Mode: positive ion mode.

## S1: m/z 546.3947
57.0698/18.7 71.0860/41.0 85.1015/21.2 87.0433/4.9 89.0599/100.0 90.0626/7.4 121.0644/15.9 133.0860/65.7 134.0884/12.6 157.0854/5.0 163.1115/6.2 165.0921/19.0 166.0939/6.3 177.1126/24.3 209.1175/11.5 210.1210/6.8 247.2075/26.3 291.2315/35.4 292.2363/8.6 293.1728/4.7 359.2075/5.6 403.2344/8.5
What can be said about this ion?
[M+NH4]+ of C29H52O8; a weak lead is CCCCCCCCCc1ccc(OCCOCCOCCOCCOCCOCCOCCO)cc1 or something close to it. Likely class: Benzene and substituted derivatives. It comes off at 28.1 min.
Structure candidates for C29H52O8 [M+NH4]+, most likely first: CCCCCCCCCc1ccc(OCCOCCOCCOCCOCCOCCOCCO)cc1, p=22%; CCCCCCC(C)(C)c1ccc(OCCOCCOCCOCCOCCOCCOCCO)cc1, p=18%; something else, p=60%
Annotated peaks: 403.2344 C20H35O8+; 359.2075 C18H31O7+; 291.2315 C19H31O2+; 209.1175 C12H17O3+; 165.0921 C10H13O2+; 163.1115 C11H15O+; 157.0854 C8H13O3+; 121.0644 C8H9O+; 87.0433 C4H7O2+; 85.1015 C6H13+; 71.0860 C5H11+; 57.0698 C4H9+

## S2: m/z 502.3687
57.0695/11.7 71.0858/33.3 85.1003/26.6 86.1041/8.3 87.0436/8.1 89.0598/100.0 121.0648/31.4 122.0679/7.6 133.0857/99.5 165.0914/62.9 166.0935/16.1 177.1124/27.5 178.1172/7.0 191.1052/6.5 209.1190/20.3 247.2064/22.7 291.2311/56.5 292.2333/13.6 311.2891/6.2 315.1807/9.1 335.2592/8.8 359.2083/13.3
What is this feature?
[M+NH4]+ of C27H48O7; a weak lead is CCCCCCCCCc1ccc(OCCOCCOCCOCCOCCOCCO)cc1 or something close to it. It comes off at 28.2 min.
Structure candidates for C27H48O7 [M+NH4]+, most likely first: CCCCCCCCCc1ccc(OCCOCCOCCOCCOCCOCCO)cc1, p=41%; CCCCCCC(C)(C)c1ccc(OCCOCCOCCOCCOCCOCCO)cc1, p=15%; CCCCCCCCCc1ccccc1OCCOCCOCCOCCOCCOCCO, p=5%; something else, p=39%
Annotated peaks: 359.2083 C18H31O7+; 315.1807 C16H27O6+; 247.2064 C17H27O+; 165.0914 C10H13O2+; 121.0648 C8H9O+; 87.0436 C4H7O2+; 85.1003 C6H13+; 71.0858 C5H11+; 57.0695 C4H9+

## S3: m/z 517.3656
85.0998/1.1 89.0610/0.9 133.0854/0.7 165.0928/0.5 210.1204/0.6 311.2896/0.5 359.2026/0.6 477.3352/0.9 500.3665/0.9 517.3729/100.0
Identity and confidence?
Tentative composition C26H54NaO8+. It comes off at 28.3 min.

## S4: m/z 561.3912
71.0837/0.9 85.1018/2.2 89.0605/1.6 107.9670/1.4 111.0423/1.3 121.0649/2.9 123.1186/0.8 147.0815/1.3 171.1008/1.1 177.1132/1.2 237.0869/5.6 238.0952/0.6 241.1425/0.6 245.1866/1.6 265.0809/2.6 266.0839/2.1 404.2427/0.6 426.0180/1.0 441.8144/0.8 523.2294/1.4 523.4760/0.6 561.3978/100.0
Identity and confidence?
Tentative composition C28H58NaO9+. Another ion of the same compound would help confirm this. It comes off at 28.3 min.

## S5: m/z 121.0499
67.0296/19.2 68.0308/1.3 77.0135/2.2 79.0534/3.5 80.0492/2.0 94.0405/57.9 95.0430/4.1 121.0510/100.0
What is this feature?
Tentatively Purine, c1ncc2nc[nH]c2n1 (C5H4N4, [M+H]+). It comes off at 28.4 min.
Structure candidates for C5H4N4 [M+H]+, most likely first: Purine, c1ncc2nc[nH]c2n1, p=69%; 2,4,7,8-tetrazabicyclo[4.2.1]nona-1(8),2,4,6(9)-tetraene, C1=NC=Nc2cc1[nH]n2, p=3%; something else, p=28%
Annotated peaks: 121.0510 C5H5N4+ (precursor); 94.0405 C4H4N3+ (loss of HCN); 67.0296 C3H3N2+ (loss of C2H2N2)

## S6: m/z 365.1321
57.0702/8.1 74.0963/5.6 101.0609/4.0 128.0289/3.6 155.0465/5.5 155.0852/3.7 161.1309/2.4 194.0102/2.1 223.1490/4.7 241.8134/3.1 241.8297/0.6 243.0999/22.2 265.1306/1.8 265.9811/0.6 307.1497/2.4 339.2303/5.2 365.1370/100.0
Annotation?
Tentative composition C20H22NaO5+. It comes off at 28.4 min.
Annotated peaks: 365.1370 C20H22NaO5+ (precursor); 243.0999 C13H16NaO3+; 223.1490 C17H19+; 155.0852 C12H11+; 155.0465 C9H8NaO+; 57.0702 C4H9+

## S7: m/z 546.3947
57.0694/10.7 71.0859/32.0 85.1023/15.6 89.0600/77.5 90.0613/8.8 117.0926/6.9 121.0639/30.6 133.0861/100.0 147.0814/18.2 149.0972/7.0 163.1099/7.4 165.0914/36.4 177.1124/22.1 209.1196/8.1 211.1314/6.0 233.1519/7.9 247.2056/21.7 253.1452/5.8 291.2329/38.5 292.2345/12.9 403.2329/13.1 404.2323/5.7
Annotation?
[M+NH4]+ of C29H52O8; a weak lead is CCCCCCCCCc1ccc(OCCOCCOCCOCCOCCOCCOCCO)cc1 or something close to it. It comes off at 28.5 min.
Structure candidates for C29H52O8 [M+NH4]+, most likely first: CCCCCCCCCc1ccc(OCCOCCOCCOCCOCCOCCOCCO)cc1, p=22%; CCCCCCC(C)(C)c1ccc(OCCOCCOCCOCCOCCOCCOCCO)cc1, p=18%; something else, p=60%
Annotated peaks: 403.2329 C20H35O8+; 291.2329 C19H31O2+; 247.2056 C17H27O+; 165.0914 C10H13O2+; 149.0972 C10H13O+; 147.0814 C10H11O+; 121.0639 C8H9O+; 71.0859 C5H11+; 57.0694 C4H9+

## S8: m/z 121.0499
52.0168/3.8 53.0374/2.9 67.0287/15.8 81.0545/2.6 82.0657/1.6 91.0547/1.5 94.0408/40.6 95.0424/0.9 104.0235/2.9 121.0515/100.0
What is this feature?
Tentatively Purine, c1ncc2nc[nH]c2n1 (C5H4N4, [M+H]+). This scan alone may not settle the call. It comes off at 28.7 min.
Structure candidates for C5H4N4 [M+H]+, most likely first: Purine, c1ncc2nc[nH]c2n1, p=66%; 2,4,7,8-tetrazabicyclo[4.2.1]nona-1(8),2,4,6(9)-tetraene, C1=NC=Nc2cc1[nH]n2, p=3%; something else, p=31%
Annotated peaks: 121.0515 C5H5N4+ (precursor); 94.0408 C4H4N3+ (loss of HCN); 67.0287 C3H3N2+ (loss of C2H2N2)

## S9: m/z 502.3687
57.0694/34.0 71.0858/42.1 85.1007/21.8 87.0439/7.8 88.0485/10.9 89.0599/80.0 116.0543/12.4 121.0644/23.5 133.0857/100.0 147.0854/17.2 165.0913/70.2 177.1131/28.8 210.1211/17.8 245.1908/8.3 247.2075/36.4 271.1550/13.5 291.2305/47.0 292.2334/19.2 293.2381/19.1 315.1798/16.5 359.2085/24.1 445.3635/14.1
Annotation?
[M+NH4]+ of C27H48O7; a weak lead is CCCCCCCCCc1ccc(OCCOCCOCCOCCOCCOCCO)cc1 or something close to it. It comes off at 28.8 min.
Structure candidates for C27H48O7 [M+NH4]+, most likely first: CCCCCCCCCc1ccc(OCCOCCOCCOCCOCCOCCO)cc1, p=41%; CCCCCCC(C)(C)c1ccc(OCCOCCOCCOCCOCCOCCO)cc1, p=15%; CCCCCCCCCc1ccccc1OCCOCCOCCOCCOCCOCCO, p=5%; something else, p=39%
Annotated peaks: 359.2085 C18H31O7+; 315.1798 C16H27O6+; 271.1550 C14H23O5+; 245.1908 C17H25O+; 165.0913 C10H13O2+; 121.0644 C8H9O+; 87.0439 C4H7O2+; 85.1007 C6H13+; 71.0858 C5H11+; 57.0694 C4H9+

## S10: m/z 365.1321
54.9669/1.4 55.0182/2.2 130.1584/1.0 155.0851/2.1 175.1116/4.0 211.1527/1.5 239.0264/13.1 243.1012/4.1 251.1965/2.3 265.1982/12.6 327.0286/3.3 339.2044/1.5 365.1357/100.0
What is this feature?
Tentative composition C20H22NaO5+. This scan alone may not settle the call. It comes off at 28.9 min.

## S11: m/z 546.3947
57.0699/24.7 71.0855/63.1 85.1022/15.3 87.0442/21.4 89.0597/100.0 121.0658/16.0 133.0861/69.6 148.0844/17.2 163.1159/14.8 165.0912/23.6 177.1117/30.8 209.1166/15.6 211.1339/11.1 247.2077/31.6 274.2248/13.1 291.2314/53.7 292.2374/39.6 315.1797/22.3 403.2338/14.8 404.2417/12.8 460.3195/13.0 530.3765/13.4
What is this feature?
[M+NH4]+ of C29H52O8; a weak lead is CCCCCCCCCc1ccc(OCCOCCOCCOCCOCCOCCOCCO)cc1 or something close to it. It comes off at 28.9 min.
Structure candidates for C29H52O8 [M+NH4]+, most likely first: CCCCCCCCCc1ccc(OCCOCCOCCOCCOCCOCCOCCO)cc1, p=21%; CCCCCCC(C)(C)c1ccc(OCCOCCOCCOCCOCCOCCOCCO)cc1, p=18%; something else, p=61%
Annotated peaks: 460.3195 C28H44O5+•; 403.2338 C20H35O8+; 315.1797 C16H27O6+; 291.2314 C19H31O2+; 211.1339 C12H19O3+; 209.1166 C12H17O3+; 165.0912 C10H13O2+; 121.0658 C8H9O+; 87.0442 C4H7O2+; 85.1022 C6H13+; 71.0855 C5H11+; 57.0699 C4H9+

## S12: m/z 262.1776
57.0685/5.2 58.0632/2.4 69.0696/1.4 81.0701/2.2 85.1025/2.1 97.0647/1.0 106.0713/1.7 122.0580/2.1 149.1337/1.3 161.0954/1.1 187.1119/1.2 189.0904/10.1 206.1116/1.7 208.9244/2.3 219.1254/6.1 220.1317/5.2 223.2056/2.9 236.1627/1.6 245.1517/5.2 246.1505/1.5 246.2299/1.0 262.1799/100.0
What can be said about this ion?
Composition C16H24NO2+; not identified further. It comes off at 28.9 min.

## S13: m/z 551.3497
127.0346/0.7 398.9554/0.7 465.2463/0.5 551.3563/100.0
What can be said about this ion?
Tentative composition C29H52NaO8+. Another ion of the same compound would help confirm this. It comes off at 29.2 min.

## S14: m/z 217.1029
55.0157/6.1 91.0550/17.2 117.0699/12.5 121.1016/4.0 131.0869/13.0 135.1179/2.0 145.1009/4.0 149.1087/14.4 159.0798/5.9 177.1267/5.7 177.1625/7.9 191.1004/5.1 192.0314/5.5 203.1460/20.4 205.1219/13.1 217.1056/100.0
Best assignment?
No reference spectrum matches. Formula: undetermined. Low-mass fragments fit 145.1009 C11H13+, 121.1016 C9H13+, 117.0699 C9H9+. It comes off at 29.2 min.

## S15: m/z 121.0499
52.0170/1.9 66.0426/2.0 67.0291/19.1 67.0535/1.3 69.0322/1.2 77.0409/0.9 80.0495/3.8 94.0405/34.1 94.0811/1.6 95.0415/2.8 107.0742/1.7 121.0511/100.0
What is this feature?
Tentatively Purine, c1ncc2nc[nH]c2n1 (C5H4N4, [M+H]+). It comes off at 29.3 min.
Structure candidates for C5H4N4 [M+H]+, most likely first: Purine, c1ncc2nc[nH]c2n1, p=69%; 2,4,7,8-tetrazabicyclo[4.2.1]nona-1(8),2,4,6(9)-tetraene, C1=NC=Nc2cc1[nH]n2, p=3%; something else, p=28%
Annotated peaks: 121.0511 C5H5N4+ (precursor); 94.0405 C4H4N3+ (loss of HCN); 67.0291 C3H3N2+ (loss of C2H2N2)

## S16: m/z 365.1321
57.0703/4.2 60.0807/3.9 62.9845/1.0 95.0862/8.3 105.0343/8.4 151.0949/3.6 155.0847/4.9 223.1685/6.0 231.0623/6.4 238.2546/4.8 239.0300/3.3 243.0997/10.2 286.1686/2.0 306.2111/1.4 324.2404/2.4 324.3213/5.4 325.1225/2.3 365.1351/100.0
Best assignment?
Tentative composition C20H22NaO5+. It comes off at 29.4 min.

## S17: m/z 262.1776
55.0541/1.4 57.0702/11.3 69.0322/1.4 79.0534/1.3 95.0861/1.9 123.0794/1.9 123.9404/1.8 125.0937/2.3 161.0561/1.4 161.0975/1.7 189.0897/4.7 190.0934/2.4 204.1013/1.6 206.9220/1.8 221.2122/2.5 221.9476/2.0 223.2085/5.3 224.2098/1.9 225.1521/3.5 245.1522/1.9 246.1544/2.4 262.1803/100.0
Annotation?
Composition C16H24NO2+; not identified further. It comes off at 29.7 min.

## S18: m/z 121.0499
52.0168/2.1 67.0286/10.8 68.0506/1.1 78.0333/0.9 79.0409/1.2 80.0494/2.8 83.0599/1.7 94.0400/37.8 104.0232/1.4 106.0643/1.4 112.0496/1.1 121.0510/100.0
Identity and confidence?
[M+H]+ of C5H4N4, probably Purine, c1ncc2nc[nH]c2n1. It comes off at 29.7 min.
Structure candidates for C5H4N4 [M+H]+, most likely first: Purine, c1ncc2nc[nH]c2n1, p=84%; something else, p=16%
Annotated peaks: 121.0510 C5H5N4+ (precursor); 94.0400 C4H4N3+ (loss of HCN); 67.0286 C3H3N2+ (loss of C2H2N2)

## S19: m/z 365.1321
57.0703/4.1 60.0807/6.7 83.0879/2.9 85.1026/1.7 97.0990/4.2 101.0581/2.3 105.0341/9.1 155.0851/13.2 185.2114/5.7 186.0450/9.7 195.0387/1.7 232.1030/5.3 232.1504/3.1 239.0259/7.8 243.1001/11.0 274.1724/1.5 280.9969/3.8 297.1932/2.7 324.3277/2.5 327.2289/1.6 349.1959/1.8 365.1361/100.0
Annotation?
Tentative composition C20H22NaO5+. It comes off at 29.8 min.

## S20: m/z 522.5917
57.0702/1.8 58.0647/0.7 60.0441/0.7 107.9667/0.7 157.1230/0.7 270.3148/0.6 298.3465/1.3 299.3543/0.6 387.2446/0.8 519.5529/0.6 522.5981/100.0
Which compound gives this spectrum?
Likely formula C36H75N ([M+H]+, ion C36H76N+). Likely class: Organonitrogen compounds. It comes off at 29.8 min.
Structure candidates, most likely first: N,N-Didodecyl-1-dodecanamine, CCCCCCCCCCCCN(CCCCCCCCCCCC)CCCCCCCCCCCC as [M+H]+, p=34%; hexadecyl-dimethyl-octadecylazanium, CCCCCCCCCCCCCCCCCC[N+](C)(C)CCCCCCCCCCCCCCCC as [M]+, p=4%; something else, p=62%
Annotated peaks: 522.5981 C36H76N+ (precursor); 298.3465 C20H44N+; 270.3148 C18H40N+; 58.0647 C3H8N+; 57.0702 C4H9+

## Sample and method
Species: Streptomyces sp.
Strain: CBMAI 2043
Material: culture broth
Dataset: Endophytic Streptomyces sp. CBMAI 2043
